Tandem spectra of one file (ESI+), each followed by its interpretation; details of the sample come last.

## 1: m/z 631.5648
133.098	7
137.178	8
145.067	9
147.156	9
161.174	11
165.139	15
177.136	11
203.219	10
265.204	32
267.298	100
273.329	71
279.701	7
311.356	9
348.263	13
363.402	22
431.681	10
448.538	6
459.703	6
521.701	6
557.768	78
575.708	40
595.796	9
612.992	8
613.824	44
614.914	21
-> Best ion formula, uncertain: C41H75O4+. This scan alone may not settle the call. It comes off at 54.9 min.

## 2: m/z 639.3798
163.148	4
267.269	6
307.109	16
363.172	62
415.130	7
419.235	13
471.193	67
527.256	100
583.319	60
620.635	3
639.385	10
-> Tentative formulas, best first: C38H56O6P+ (95% of fragment height). Losses from the precursor: C4H8 to 583.319. It comes off at 54.8 min.

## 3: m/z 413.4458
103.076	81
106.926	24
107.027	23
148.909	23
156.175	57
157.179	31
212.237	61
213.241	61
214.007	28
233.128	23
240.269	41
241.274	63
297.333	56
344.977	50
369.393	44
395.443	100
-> By mass alone: 156.175 C10H22N+, 103.076 C5H11O2+. It comes off at 55.0 min.

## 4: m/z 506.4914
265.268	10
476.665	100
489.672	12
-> The ion is C33H64NO2+. This scan alone may not settle the call. Some main peaks are unassigned, so the spectrum may be mixed. It comes off at 55.1 min.

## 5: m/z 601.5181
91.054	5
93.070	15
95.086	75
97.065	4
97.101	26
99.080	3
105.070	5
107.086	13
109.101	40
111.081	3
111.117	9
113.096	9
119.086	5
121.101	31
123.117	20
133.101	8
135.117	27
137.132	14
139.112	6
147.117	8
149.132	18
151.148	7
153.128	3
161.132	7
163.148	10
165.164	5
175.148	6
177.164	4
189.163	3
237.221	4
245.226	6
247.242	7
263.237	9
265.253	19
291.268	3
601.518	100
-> Fragments: 135.117 C10H15+, 121.101 C9H13+, 109.101 C8H13+, 95.086 C7H11+. Likely formula C39H70O5 ([M+H-H2O]+, ion C39H69O4+). Confidence 0.83. It comes off at 55.1 min.

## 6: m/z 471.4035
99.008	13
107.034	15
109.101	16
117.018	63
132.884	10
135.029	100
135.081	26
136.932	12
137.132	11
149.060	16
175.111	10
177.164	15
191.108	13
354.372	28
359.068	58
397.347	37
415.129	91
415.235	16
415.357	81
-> Best ion formula, uncertain: C28H55O5+. This ion alone may not settle the call. It comes off at 54.1 min.

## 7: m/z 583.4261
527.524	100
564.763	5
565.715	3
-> Best ion formula, uncertain: C37H60O3P+. This scan alone may not settle the call. Some main peaks are unassigned, so the spectrum may be mixed. It comes off at 54.7 min.

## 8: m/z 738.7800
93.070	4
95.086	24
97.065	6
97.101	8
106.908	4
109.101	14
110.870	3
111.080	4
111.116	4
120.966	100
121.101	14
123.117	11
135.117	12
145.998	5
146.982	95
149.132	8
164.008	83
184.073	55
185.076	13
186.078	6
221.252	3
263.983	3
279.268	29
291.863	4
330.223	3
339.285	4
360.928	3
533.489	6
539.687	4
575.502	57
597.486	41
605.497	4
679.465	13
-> By mass alone: 135.117 C10H15+, 123.117 C9H15+, 121.101 C9H13+, 109.101 C8H13+, 95.086 C7H11+. It comes off at 54.9 min.

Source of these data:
Sample origin: Homo sapiens
Instrument: LTQ Orbitrap Velos
Study design: Lipidomics of primary human airway epithelial cells infected with icMERS-CoV or mock-infected, sampled over a 0-48 h time course. The study asks how the host lipid profile changes during coronavirus infection.
This injection: time: 48 h; method: lipidomics LC-MS/MS positive mode, HSS T3 column, LTQ Orbitrap Velos; material: primary human airway epithelial cells; treatment: icMERS-CoV infection
Title: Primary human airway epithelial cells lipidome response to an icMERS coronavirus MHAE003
